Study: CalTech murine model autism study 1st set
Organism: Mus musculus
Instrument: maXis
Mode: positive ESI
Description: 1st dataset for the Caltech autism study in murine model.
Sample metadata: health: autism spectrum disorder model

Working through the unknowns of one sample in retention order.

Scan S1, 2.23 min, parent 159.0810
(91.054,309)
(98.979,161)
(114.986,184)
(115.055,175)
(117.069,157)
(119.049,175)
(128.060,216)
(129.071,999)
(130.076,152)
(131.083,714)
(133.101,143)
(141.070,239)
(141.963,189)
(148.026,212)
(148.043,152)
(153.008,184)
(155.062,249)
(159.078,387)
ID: The ion is C11H11O+. A better scan would help confirm this.

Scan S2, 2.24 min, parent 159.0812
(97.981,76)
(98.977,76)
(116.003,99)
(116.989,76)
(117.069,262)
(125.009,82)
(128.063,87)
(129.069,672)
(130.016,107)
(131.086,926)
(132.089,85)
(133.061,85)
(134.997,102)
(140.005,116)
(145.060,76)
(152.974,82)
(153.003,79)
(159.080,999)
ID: The ion is C11H11O+. A better scan would help confirm this. Confidence 0.98.
Annotated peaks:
  159.080 = precursor
  131.086 = C10H11+
  129.069 = C10H9+

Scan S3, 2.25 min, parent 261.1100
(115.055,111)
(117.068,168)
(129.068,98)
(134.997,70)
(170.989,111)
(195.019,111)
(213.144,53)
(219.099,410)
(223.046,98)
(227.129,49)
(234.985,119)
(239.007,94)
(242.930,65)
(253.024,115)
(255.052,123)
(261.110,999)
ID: Tentative composition C13H18NaO4+.

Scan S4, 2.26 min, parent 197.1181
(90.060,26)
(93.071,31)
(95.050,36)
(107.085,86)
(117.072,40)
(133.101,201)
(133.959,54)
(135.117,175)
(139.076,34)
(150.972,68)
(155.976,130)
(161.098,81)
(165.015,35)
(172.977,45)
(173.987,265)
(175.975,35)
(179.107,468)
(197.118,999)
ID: Likely Loliolide, CC1(C)CC(O)CC2(C)OC(=O)C=C12 (C11H16O3, [M+H]+). Confidence 0.84.
Structure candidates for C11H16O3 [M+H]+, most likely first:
  Loliolide, CC1(C)CC(O)CC2(C)OC(=O)C=C12, p=0.84
  none of these, p=0.16
Annotated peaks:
  197.118 = precursor
  179.107 = C11H15O2+
  139.076 = C8H11O2+
  135.117 = C10H15+
  133.101 = C10H13+
  117.072 = C9H9+
  107.085 = C8H11+
  95.050 = C6H7O+
  93.071 = C7H9+

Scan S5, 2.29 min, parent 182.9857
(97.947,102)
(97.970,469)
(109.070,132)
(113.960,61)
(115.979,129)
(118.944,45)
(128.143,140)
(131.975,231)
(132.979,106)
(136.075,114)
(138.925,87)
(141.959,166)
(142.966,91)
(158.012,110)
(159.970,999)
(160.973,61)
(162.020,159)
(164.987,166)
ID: Likely inorganic or metal-containing ion. Confidence 0.80.

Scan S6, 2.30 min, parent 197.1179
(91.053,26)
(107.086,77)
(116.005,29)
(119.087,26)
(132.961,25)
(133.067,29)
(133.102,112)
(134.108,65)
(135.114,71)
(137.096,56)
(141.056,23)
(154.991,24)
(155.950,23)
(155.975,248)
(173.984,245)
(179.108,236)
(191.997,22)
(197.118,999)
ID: Likely Loliolide, CC1(C)CC(O)CC2(C)OC(=O)C=C12 (C11H16O3, [M+H]+).

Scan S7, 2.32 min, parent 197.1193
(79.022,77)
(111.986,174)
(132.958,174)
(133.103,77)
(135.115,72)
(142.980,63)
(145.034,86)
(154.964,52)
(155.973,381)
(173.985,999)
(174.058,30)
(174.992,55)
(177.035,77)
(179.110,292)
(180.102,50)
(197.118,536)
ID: Tentative composition C11H17O3+. A better scan would help confirm this. Some main peaks are unassigned, so the spectrum may be mixed.

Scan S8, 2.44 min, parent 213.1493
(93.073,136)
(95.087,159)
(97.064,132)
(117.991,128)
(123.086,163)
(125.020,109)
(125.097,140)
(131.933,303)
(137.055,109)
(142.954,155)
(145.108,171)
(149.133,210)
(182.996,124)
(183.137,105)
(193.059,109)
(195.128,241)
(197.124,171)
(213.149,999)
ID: Tentative composition C12H21O3+. Some main peaks are unassigned, so the spectrum may be mixed.

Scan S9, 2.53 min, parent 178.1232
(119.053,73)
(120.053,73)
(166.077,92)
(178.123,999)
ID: Tentative composition C11H16NO+.

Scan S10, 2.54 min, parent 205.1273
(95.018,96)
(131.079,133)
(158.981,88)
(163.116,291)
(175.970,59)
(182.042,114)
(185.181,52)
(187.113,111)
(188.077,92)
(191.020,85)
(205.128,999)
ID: Tentative composition C10H21O2S+. A better scan would help confirm this.

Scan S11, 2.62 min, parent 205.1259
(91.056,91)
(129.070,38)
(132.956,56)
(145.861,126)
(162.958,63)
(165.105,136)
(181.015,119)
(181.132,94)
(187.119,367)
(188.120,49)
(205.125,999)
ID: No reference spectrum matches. No formula scored well.

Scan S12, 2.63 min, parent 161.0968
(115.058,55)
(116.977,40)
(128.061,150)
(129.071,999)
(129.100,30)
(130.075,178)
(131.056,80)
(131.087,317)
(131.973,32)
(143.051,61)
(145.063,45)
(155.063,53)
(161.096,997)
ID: Ion C11H13O+, likely [M+H]+ of C11H12O; structure open. A better scan would help confirm this. Confidence 0.86.
Structure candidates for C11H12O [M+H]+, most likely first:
  1-methoxy-6-methyl-1H-indene, COC1C=Cc2ccc(C)cc21, p=0.14
  2-(2,3-dihydro-1H-inden-4-yl)oxirane, c1cc2c(c(C3CO3)c1)CCC2, p=0.03
  none of these, p=0.83
Annotated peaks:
  161.096 = precursor
  131.087 = C10H11+
  129.071 = C10H9+

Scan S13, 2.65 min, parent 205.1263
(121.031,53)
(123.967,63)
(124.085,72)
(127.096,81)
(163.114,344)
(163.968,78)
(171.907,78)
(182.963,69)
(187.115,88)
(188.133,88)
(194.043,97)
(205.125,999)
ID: Tentative composition C10H21O2S+. A better scan would help confirm this.

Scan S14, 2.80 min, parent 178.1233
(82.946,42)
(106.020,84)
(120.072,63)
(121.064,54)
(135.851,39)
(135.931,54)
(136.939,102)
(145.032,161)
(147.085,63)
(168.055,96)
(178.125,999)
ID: Tentative composition C11H16NO+. A better scan would help confirm this.

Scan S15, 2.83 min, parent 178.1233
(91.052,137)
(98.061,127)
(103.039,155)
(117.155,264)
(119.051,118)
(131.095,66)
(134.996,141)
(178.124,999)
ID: Tentative composition C11H16NO+.

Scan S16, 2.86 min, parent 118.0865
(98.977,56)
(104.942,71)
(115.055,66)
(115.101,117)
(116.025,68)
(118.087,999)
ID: The ion is C5H12NO2+.

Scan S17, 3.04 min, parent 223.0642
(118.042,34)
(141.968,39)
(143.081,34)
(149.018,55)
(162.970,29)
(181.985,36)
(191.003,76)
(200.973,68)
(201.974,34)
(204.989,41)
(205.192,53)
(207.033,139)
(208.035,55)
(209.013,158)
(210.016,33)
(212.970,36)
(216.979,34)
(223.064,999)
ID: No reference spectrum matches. No formula scored well.

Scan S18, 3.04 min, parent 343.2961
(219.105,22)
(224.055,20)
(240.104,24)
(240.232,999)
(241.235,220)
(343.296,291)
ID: The ion is C19H39N2O3+. A better scan would help confirm this. Confidence 0.97.
Annotated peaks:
  343.296 = precursor
  240.232 = C15H30NO+

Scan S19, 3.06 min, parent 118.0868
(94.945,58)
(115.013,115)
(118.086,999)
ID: Tentative composition C5H12NO2+. A better scan would help confirm this.

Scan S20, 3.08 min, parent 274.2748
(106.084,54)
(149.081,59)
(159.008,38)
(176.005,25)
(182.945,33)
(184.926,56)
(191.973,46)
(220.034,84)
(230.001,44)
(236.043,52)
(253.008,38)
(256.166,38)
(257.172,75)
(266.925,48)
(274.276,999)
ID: Tentative composition C16H36NO2+.

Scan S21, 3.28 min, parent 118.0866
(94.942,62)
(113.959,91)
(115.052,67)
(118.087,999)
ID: The ion is C5H12NO2+.

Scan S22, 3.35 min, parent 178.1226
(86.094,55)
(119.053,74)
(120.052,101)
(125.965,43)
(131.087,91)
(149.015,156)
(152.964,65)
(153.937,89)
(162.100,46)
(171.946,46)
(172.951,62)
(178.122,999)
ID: Tentative composition C11H16NO+. A better scan would help confirm this.

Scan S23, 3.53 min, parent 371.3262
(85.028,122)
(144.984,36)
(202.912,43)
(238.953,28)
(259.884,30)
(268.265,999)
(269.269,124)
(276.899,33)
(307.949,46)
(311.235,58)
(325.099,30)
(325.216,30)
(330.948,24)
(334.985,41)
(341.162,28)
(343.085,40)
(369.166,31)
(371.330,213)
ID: Tentative composition C21H43N2O3+. A better scan would help confirm this. Confidence 0.76.
Annotated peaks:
  371.330 = precursor
  268.265 = C17H34NO+
  85.028 = C4H5O2+

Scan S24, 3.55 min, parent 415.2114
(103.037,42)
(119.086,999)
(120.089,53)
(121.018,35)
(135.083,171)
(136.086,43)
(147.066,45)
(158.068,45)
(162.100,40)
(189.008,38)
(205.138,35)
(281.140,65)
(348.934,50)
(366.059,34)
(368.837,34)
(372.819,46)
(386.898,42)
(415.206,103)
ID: Ion C24H31O6+, likely [M+H]+ of C24H30O6; structure open. A better scan would help confirm this. Confidence 0.77.
Structure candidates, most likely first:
  COCC(Cc1ccc(OC)c(OC)c1)C(COC)Cc1cc(OC)c2c(c1)OCO2 as [M+H-H2O]+, p=0.16
  Dimethyldibenzylidene sorbitol, Cc1ccc(C2OC3COC(c4ccc(C)c(C)c4)OC3C(C(O)CO)O2)cc1C as [M+H]+, p=0.04
  none of these, p=0.80
Annotated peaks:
  281.140 = C15H21O5+
  147.066 = C6H11O4+
  119.086 = C9H11+

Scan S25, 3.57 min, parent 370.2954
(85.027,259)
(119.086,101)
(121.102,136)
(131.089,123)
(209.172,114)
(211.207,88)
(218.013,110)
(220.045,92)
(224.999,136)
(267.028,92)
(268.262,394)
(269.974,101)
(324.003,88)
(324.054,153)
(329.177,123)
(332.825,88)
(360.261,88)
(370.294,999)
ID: The ion is C21H40NO4+. A better scan would help confirm this.
